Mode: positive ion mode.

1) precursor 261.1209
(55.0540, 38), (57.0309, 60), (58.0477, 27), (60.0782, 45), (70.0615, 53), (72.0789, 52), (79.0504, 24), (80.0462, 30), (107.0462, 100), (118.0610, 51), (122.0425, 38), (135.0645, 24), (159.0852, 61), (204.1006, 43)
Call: Composition C14H17N2O3+; not identified further. A better scan would help confirm this. Much of the strong signal is not assigned to this ion. Eluted at 1.0 min.

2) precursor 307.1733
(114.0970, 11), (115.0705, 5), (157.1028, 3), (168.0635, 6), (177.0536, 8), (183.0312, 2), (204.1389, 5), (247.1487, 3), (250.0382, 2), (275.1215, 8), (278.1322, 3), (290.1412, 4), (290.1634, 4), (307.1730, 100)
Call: Tentative composition C15H23N4O3+. A better scan would help confirm this. Eluted at 1.0 min.

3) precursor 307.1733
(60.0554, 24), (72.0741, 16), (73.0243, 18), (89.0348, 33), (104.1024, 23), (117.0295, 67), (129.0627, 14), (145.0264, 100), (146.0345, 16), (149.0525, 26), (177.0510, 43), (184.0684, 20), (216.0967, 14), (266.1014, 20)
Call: Likely formula C15H22N4O3 ([M+H]+, ion C15H23N4O3+). A better scan would help confirm this. (p = 0.76). Eluted at 1.0 min.
Assigned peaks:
- 89.0348: C2H5N2O2+
- 117.0295: C3H5N2O3+ (C12H18N2 lost)
- 146.0345: C7H4N3O+ (C8H19NO2 lost)
Candidates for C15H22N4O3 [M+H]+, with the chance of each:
- 0.31 Feruloyl agmatine, COc1cc(C=CC(=O)NCCCCNC(=N)N)ccc1O
- 0.69 something else

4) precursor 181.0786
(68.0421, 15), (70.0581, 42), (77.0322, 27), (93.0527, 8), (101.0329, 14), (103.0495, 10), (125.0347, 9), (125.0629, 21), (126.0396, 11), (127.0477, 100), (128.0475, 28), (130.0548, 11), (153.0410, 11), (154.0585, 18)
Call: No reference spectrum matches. Formula: undetermined. Losses from the precursor: 3 H2O to 127.0477. By mass alone: 93.0527 C3H9O3+. Eluted at 1.1 min.

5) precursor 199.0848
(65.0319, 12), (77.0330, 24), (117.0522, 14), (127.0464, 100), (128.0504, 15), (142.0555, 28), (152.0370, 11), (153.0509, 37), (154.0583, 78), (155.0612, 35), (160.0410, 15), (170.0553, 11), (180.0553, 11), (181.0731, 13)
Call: Tentative composition C12H11N2O+. Another ion of the same compound would help confirm this. Much of the strong signal is not assigned to this ion. Eluted at 1.1 min.

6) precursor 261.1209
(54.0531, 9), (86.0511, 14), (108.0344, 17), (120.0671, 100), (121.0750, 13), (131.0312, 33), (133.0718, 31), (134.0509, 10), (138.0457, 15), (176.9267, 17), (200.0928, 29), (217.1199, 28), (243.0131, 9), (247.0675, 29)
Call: Likely formula C14H16N2O3 ([M+H]+, ion C14H17N2O3+). Class: Carboxylic acids and derivatives. A better scan would help confirm this. (p = 0.75). Eluted at 1.1 min.
Assigned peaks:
- 121.0750: C7H9N2+ (C7H8O3 lost)

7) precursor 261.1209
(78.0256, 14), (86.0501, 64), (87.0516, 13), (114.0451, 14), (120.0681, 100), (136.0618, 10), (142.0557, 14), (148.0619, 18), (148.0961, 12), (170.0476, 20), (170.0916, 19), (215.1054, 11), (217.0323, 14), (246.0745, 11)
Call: Composition C14H17N2O3+; not identified further. A better scan would help confirm this. (p = 0.92). Eluted at 1.1 min.

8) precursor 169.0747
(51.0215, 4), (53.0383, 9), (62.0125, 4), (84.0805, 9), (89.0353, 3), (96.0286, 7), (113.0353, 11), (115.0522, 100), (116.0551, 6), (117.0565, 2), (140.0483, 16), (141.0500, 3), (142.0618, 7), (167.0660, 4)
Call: Composition C11H9N2+; not identified further. A better scan would help confirm this. Much of the strong signal is not assigned to this ion. Eluted at 1.1 min.

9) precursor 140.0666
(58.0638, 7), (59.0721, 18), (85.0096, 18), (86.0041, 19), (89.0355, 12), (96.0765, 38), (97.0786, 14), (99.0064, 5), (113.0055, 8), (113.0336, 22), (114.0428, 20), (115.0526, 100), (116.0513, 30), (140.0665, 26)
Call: Tentative composition C5H11NNaO2+. A better scan would help confirm this. Much of the strong signal is not assigned to this ion. Eluted at 1.1 min.

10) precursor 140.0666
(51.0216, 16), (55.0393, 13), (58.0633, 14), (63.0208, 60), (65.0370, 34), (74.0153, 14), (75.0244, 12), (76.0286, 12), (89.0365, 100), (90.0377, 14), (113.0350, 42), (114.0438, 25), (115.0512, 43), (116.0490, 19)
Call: Tentative composition C5H11NNaO2+. A better scan would help confirm this. Eluted at 1.1 min.

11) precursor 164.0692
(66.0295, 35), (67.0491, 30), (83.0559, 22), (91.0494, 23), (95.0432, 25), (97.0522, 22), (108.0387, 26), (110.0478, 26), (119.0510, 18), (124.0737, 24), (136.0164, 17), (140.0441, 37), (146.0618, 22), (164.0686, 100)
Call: Composition C9H10NO2+; not identified further. A better scan would help confirm this. Much of the strong signal is not assigned to this ion. Eluted at 1.1 min.

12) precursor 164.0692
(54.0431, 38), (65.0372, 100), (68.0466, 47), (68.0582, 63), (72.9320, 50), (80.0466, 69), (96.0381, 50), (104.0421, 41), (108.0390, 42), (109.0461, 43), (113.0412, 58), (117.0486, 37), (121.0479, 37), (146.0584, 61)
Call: Tentative composition C9H10NO2+. A better scan would help confirm this. Much of the strong signal is not assigned to this ion. Eluted at 1.1 min.

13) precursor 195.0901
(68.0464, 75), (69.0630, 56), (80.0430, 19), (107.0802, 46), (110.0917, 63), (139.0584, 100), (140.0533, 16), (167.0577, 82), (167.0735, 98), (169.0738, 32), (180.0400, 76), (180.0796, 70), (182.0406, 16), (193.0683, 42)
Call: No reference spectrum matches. Formula: undetermined. Losses from the precursor: C2H4 to 167.0577. By mass alone: 107.0802 C3H11N2O2+. Eluted at 1.1 min.

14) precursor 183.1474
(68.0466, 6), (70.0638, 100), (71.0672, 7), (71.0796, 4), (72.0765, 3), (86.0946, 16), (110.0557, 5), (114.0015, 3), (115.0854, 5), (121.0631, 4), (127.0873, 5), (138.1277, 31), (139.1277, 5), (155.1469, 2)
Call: Likely formula C10H18N2O ([M+H]+, ion C10H19N2O+). Class: Carboxylic acids and derivatives. A better scan would help confirm this. (p = 0.89). Eluted at 1.2 min.
Assigned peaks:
- 70.0638: C4H8N+ (C6H11NO lost)
- 86.0946: C5H12N+ (C5H7NO lost)
- 115.0854: C5H11N2O+ (C5H8 lost)
- 127.0873: C6H11N2O+ (C4H8 lost)
- 138.1277: C9H16N+ (CH3NO lost)

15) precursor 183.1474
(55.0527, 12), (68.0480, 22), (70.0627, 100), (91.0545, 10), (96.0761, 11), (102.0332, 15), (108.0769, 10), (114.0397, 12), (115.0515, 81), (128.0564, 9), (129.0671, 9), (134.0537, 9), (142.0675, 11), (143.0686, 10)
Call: Tentative composition C10H19N2O+. A better scan would help confirm this. Much of the strong signal is not assigned to this ion. Eluted at 1.2 min.

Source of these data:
Organism or sample type: Antarctic bacteria
MS platform: Agilent QTOF
Treatment: sodium nitroprusside (SNP)
Dataset: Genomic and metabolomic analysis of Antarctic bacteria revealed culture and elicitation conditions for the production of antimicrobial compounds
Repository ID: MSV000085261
